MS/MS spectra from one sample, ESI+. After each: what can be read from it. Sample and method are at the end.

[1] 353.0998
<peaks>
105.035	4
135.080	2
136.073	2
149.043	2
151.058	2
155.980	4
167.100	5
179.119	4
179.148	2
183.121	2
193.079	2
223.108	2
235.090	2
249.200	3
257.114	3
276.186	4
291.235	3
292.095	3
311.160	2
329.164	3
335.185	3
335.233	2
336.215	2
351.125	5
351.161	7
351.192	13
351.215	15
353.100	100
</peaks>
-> Ion formula probably C18H18NaO6+. Another ion of the same compound would help confirm this. Retention time: 4.6 min.

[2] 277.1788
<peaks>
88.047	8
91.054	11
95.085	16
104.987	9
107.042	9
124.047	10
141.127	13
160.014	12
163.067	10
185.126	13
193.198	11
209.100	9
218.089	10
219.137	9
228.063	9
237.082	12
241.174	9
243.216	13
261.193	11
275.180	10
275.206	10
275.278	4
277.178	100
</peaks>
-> Ion formula probably C15H26NaO3+. This scan alone may not settle the call. Retention time: 4.8 min.

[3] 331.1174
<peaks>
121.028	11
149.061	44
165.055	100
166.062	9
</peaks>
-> C18H19O6+; most likely C18H18O6 as [M+H]+. No structure assigned. Likely class: Benzene and substituted derivatives. This scan alone may not settle the call. Retention time: 4.6 min.
Annotated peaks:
  m/z 165.055 C9H9O3+
  m/z 149.061 C9H9O2+
  m/z 121.028 C7H5O2+
Candidates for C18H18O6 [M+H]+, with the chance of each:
  O=C(OCCOCCOC(=O)c1ccc(O)cc1)c1ccccc1 (in silico) (0.07)
  O=C(OCCOCCOC(=O)c1ccccc1O)c1ccccc1 (in silico) (0.04)
  other (0.89)

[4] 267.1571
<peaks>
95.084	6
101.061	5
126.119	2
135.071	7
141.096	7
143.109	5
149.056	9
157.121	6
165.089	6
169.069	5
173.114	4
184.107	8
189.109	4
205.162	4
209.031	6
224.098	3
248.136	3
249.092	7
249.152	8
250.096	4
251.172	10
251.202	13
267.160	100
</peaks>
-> Ion formula probably C15H23O4+. This scan alone may not settle the call. Retention time: 4.7 min.

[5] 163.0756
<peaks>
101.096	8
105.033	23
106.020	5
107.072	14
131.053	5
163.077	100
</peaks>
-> Ion formula probably C10H11O2+. Retention time: 4.6 min.

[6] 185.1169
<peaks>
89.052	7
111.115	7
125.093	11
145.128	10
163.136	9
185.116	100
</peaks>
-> Ion formula probably C10H17O3+. This scan alone may not settle the call. Retention time: 4.6 min.

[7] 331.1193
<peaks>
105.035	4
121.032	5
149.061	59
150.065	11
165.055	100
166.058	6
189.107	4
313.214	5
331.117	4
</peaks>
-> C18H19O6+; most likely C18H18O6 as [M+H]+. No structure assigned. This scan alone may not settle the call. Retention time: 4.7 min.
Annotated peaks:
  m/z 331.117 precursor
  m/z 165.055 C9H9O3+
  m/z 149.061 C9H9O2+
  m/z 105.035 C7H5O+
Candidates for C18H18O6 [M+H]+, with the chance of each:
  O=C(OCCOCCOC(=O)c1ccc(O)cc1)c1ccccc1 (in silico) (0.07)
  O=C(OCCOCCOC(=O)c1ccccc1O)c1ccccc1 (in silico) (0.04)
  other (0.89)

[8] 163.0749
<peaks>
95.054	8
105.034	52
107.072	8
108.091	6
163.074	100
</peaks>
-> C10H11O2+; most likely C10H10O2 as [M+H]+. No structure assigned. Retention time: 4.7 min.
Annotated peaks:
  m/z 163.074 precursor
  m/z 105.034 C7H5O+
Candidates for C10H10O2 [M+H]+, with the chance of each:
  1-(7-methoxycyclohepta-1,3,4,6-tetraen-1-yl)ethanone, COC1=CC=C=CC=C1C(C)=O (0.18)
  Allyl benzoate, C=CCOC(=O)c1ccccc1 (0.15)
  Benzoylacetone, CC(=O)CC(=O)c1ccccc1 (0.15)
  other (0.52)

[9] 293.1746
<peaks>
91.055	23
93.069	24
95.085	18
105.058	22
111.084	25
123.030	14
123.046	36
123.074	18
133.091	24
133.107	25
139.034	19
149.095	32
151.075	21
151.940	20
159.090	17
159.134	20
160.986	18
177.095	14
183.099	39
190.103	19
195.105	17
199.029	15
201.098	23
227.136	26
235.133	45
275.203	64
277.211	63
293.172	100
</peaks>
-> Ion formula probably C17H25O4+. This scan alone may not settle the call. Much of the strong signal is not assigned to this ion. Retention time: 4.5 min.

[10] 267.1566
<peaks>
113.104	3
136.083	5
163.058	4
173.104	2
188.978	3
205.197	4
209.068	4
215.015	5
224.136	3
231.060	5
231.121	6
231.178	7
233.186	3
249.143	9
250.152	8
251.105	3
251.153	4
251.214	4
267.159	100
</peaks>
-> Ion formula probably C15H23O4+. This scan alone may not settle the call. Retention time: 4.7 min.

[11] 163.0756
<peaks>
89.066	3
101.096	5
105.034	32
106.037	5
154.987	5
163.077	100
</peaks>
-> The ion is C10H11O2+. This scan alone may not settle the call. Retention time: 4.6 min.
Annotated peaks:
  m/z 163.077 precursor
  m/z 105.034 C7H5O+
Candidates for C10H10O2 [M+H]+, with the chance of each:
  Benzoylacetone, CC(=O)CC(=O)c1ccccc1 (0.26)
  Allyl benzoate, C=CCOC(=O)c1ccccc1 (0.19)
  other (0.55)

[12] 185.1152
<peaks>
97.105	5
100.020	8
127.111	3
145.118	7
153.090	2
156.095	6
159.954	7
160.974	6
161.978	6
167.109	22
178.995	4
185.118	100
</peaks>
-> Ion formula probably C10H17O3+. This scan alone may not settle the call. Retention time: 4.6 min.

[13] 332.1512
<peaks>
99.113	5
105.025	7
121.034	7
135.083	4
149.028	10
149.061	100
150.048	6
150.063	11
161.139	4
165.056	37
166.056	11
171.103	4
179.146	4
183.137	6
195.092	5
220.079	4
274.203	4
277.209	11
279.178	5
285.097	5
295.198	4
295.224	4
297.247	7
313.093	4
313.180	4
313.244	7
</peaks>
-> C18H22NO5+; most likely C18H18O5 as [M+NH4]+. No structure assigned. This scan alone may not settle the call. Retention time: 4.7 min.
Annotated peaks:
  m/z 171.103 C9H15O3+
  m/z 165.056 C9H9O3+
  m/z 149.061 C9H9O2+
Candidates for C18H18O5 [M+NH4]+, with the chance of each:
  Diethylene glycol dibenzoate, O=C(OCCOCCOC(=O)c1ccccc1)c1ccccc1 (0.43)
  other (0.57)

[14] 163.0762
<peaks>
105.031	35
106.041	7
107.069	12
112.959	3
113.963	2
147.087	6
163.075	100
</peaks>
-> The ion is C10H11O2+. This scan alone may not settle the call. Retention time: 4.7 min.

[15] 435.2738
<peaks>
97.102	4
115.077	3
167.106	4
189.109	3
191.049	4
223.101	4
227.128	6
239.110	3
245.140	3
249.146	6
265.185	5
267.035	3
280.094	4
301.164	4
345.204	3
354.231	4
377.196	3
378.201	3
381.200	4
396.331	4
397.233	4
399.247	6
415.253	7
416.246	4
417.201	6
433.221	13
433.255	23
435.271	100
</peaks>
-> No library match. No formula scored well. Small ions: 115.077 C6H11O2+, 97.102 C7H13+. Retention time: 4.6 min.

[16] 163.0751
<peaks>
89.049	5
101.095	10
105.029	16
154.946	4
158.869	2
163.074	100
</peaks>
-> The ion is C10H11O2+. This scan alone may not settle the call. Retention time: 4.8 min.

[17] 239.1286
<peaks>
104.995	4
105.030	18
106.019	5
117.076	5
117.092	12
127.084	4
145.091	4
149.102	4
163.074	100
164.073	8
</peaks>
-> C13H19O4+; most likely C13H18O4 as [M+H]+. No structure assigned. This scan alone may not settle the call. Retention time: 4.8 min.
Annotated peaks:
  m/z 163.074 C10H11O2+
  m/z 117.092 C6H13O2+
Candidates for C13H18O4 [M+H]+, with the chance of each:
  1-(2-hydroxypropoxy)propan-2-yl benzoate, CC(O)COCC(C)OC(=O)c1ccccc1 (0.30)
  3-(3-hydroxypropoxy)propyl benzoate, O=C(OCCCOCCCO)c1ccccc1 (0.11)
  2-(2-hydroxypropoxy)propyl benzoate, CC(O)COC(C)COC(=O)c1ccccc1 (0.05)
  1-(1-hydroxypropan-2-yloxy)propan-2-yl benzoate, CC(CO)OCC(C)OC(=O)c1ccccc1 (0.05)
  2-(1-hydroxypropan-2-yloxy)propyl benzoate, CC(CO)OC(C)COC(=O)c1ccccc1 (0.03)
  other (0.46)

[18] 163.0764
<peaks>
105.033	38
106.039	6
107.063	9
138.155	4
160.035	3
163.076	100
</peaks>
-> C10H11O2+; most likely C10H10O2 as [M+H]+. No structure assigned. This scan alone may not settle the call. Retention time: 4.6 min.
Annotated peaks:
  m/z 163.076 precursor
  m/z 105.033 C7H5O+
Candidates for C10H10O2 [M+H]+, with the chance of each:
  Allyl benzoate, C=CCOC(=O)c1ccccc1 (0.20)
  Benzoylacetone, CC(=O)CC(=O)c1ccccc1 (0.09)
  1-(7-methoxycyclohepta-1,3,4,6-tetraen-1-yl)ethanone, COC1=CC=C=CC=C1C(C)=O (0.06)
  other (0.65)

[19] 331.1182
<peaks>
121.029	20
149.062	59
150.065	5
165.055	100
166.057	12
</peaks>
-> C18H19O6+; most likely C18H18O6 as [M+H]+. No structure assigned. This scan alone may not settle the call. Retention time: 4.6 min.
Annotated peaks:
  m/z 165.055 C9H9O3+
  m/z 121.029 C7H5O2+

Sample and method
Organism: Homo sapiens
MS platform: maXis
Material: skin swab
Extract: 80% methanol
Method: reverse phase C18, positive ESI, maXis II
Clinical group: deceased
Treatment: decomposition of donor body outdoors
Dataset: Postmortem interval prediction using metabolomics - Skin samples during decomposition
